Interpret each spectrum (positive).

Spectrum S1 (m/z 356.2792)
81.069 23 C6H9+
84.080 10 C5H10N+
95.084 7 C7H11+
121.100 7 C9H13+
123.116 63 C9H15+
124.119 5
139.111 11 C9H15O+
140.142 21
184.132 3 C10H18NO2+
199.131 5
217.142 7
356.279 100 C20H38NO4+ (precursor)
Annotation?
Ion C20H38NO4+, likely [M+H]+ of C20H37NO4; structure open. A better scan would help confirm this. tR 287 s.

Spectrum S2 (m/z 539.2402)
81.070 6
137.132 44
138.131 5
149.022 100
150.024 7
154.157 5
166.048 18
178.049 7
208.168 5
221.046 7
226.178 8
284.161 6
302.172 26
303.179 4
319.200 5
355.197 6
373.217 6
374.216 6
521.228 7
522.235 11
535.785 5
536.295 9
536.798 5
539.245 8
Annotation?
Ion C29H35N2O8+, likely [M+H]+ of C29H34N2O8; structure open. Much of the strong signal is not assigned to this ion. tR 288 s.

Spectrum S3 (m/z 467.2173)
95.085 6 C7H11+
137.131 28 C10H17+
148.038 13 C8H6NO2+
149.022 100 C8H5O3+
150.026 10
154.158 9 C10H20N+
166.049 30 C8H8NO3+
178.049 7 C9H8NO3+
284.164 23 C18H22NO2+
285.167 5
302.175 12 C18H24NO3+
314.065 6 C16H12NO6+
449.206 13 C26H29N2O5+ (loss of H2O)
450.210 4
467.217 6 C26H31N2O6+ (precursor)
What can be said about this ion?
Tentative composition C26H31N2O6+. Another ion of the same compound would help confirm this. tR 289 s.

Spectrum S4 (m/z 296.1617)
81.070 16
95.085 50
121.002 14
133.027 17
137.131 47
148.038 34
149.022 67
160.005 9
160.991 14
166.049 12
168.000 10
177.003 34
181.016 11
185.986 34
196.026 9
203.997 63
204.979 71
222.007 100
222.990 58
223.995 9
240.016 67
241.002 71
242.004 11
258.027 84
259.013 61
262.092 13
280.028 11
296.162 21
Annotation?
By mass alone: 95.085 C7H11+. tR 290 s.

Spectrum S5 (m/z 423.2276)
81.069 5 C6H9+
95.085 9 C7H11+
105.032 100 C7H5O+
106.036 9
122.059 20 C7H8NO+
134.059 7 C8H8NO+
137.131 39 C10H17+
138.134 5
148.038 10 C8H6NO2+
149.022 44 C8H5O3+
150.026 5
154.158 15 C10H20N+
166.049 14 C8H8NO3+
258.184 14 C17H24NO+
302.174 4 C18H24NO3+
405.217 26 C25H29N2O3+ (loss of H2O)
406.220 8
423.227 10 C25H31N2O4+ (precursor)
Best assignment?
Ion C25H31N2O4+, likely [M+H]+ of C25H30N2O4; structure open. Likely class: Benzene and substituted derivatives. A better scan would help confirm this. tR 312 s.

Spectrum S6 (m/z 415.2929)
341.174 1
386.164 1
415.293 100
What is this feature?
Composition C23H40N2NaO3+; not identified further. Another ion of the same compound would help confirm this. tR 314 s.

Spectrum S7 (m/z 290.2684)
88.075 28 C4H10NO+
118.085 6
122.080 4 C4H12NO3+
242.247 100 C15H32NO+ (loss of CH4O2)
243.251 14
272.259 7 C16H34NO2+ (loss of H2O)
290.268 38 C16H36NO3+ (precursor)
Identity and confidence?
Ion C16H36NO3+, likely [M+H]+ of C16H35NO3; structure open. tR 320 s.
Candidates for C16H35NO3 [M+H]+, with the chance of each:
N,N-bis(2-hydroxyethyl)dodecan-1-amine oxide, CCCCCCCCCCCC[N+]([O-])(CCO)CCO: 46%
none of these: 54%

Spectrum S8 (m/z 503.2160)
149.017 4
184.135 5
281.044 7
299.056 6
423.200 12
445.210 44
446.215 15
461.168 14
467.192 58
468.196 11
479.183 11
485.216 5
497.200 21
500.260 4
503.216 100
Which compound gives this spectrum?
Composition C27H32N2NaO6+; not identified further. Another ion of the same compound would help confirm this. tR 321 s.

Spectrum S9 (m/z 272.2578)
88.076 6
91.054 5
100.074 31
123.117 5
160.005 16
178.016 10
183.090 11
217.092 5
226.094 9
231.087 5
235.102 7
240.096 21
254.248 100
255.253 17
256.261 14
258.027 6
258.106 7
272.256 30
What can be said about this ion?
Composition C16H34NO2+; not identified further. tR 323 s.

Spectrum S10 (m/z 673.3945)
137.132 39 C10H17+
138.136 4
148.039 9 C8H6NO2+
154.158 9 C10H20N+
165.065 5 C8H9N2O2+
166.053 6 C11H6N2+•
208.168 5 C11H20N4+•
262.925 4
284.165 29 C18H22NO2+
285.167 4
301.188 13
355.201 15 C21H27N2O3+
372.228 9 C21H30N3O3+
373.226 5 C25H29N2O+
437.318 13 C33H41+
448.226 20
449.209 17
450.222 5
454.343 7 C28H44N3O2+
466.230 5
507.371 5
508.353 15 C31H46N3O3+
509.358 7
584.350 9
601.374 5 C36H49N4O4+ (loss of C3H4O2)
602.359 29 C36H48N3O5+ (loss of C3H5NO)
603.362 12
673.396 100 C39H53N4O6+ (precursor)
Which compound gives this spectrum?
Tentative composition C39H53N4O6+. tR 332 s.

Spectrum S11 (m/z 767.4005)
137.132 27 C10H17+
138.135 3
148.038 7 C6H4N4O+•
149.023 13 C8H5O3+
154.158 15 C10H20N+
166.048 9 C6H6N4O2+•
178.050 6 C9H8NO3+
283.181 4
284.165 16
300.205 4
301.191 13 C18H25N2O2+
302.174 31 C18H24NO3+
303.181 4
437.318 4
448.223 45 C26H30N3O4+
449.214 30 C22H31N3O7+•
450.213 8 C23H32NO8+
466.233 28 C26H32N3O5+
467.236 9
478.234 3
584.350 9
585.350 3
601.376 5 C41H49N2O2+
602.359 61
603.362 29
604.366 6
749.387 2 C44H53N4O7+ (loss of H2O)
767.401 100 C44H55N4O8+ (precursor)
What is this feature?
Ion C44H55N4O8+, likely [M+H]+ of C44H54N4O8; structure open. tR 339 s.

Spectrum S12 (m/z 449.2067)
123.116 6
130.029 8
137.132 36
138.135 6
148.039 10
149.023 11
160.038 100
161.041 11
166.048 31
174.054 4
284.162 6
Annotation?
Tentative composition C26H29N2O5+. A better scan would help confirm this. tR 345 s.

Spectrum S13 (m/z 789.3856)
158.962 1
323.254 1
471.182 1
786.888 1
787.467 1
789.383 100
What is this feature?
Tentative composition C44H54N4NaO8+. Another ion of the same compound would help confirm this. tR 345 s.

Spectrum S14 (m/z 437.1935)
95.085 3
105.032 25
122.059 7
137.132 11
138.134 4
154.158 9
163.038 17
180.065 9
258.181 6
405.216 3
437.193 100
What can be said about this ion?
Tentative composition C24H30NaO6+. A better scan would help confirm this. tR 348 s.

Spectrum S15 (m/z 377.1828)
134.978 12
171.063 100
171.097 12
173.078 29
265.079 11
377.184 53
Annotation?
Tentative composition C21H26N2NaO3+. Another ion of the same compound would help confirm this. Much of the strong signal is not assigned to this ion. tR 349 s.

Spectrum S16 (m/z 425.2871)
171.062 3 C6H12NaO4+
215.088 59 C8H16NaO5+
216.092 4
217.102 7
425.287 100 C22H42NaO6+ (precursor)
What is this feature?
Ion C22H42NaO6+, likely [M+Na]+ of C22H42O6; structure open. tR 354 s.

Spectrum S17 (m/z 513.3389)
137.130 1
171.063 4 C6H12NaO4+
173.077 2
215.089 16 C8H16NaO5+
216.091 1
217.103 4
259.115 4 C10H20NaO6+
303.141 27 C12H24NaO7+
304.147 3
305.156 2 C12H26NaO7+
321.243 1
365.264 2
409.292 2 C22H42NaO5+
511.322 3
513.339 100 C26H50NaO8+ (precursor)
Annotation?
Ion C26H50NaO8+, likely [M+Na]+ of C26H50O8; structure open. tR 356 s.

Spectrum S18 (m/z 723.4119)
122.059 4 C7H8NO+
137.132 18 C10H17+
148.038 4 C6H4N4O+•
154.157 11
258.185 9 C17H24NO+
283.180 4 C18H23N2O+
284.164 20 C18H22NO2+
285.169 5
300.206 7 C18H26N3O+
301.193 8
302.176 5
405.217 6 C25H29N2O3+
437.316 10 C28H41N2O2+
448.225 22
449.209 16
450.218 5
454.344 16
466.231 9 C26H32N3O5+
478.234 7 C27H32N3O5+
558.368 13 C35H48N3O3+
559.372 5
584.348 10 C36H46N3O4+
585.348 4 C40H45N2O2+
601.373 9 C36H49N4O4+
602.360 38
603.360 17
721.431 5
723.412 100 C43H55N4O6+ (precursor)
Identity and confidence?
Ion C43H55N4O6+, likely [M+H]+ of C43H54N4O6; structure open. tR 360 s.

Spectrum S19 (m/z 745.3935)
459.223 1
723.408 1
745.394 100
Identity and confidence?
Ion C43H54N4NaO6+, likely [M+Na]+ of C43H54N4O6; structure open. Another ion of the same compound would help confirm this. tR 360 s.

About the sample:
Source given for the study: Marine Sediment
Instrument: impact
This injection: extract: 50% methanol; material: marine reef sediment; method: C18 RP-UHPLC, positive mode, Bruker maXis Impact
Dataset: SEED Sediment Samples Dec 2018
MassIVE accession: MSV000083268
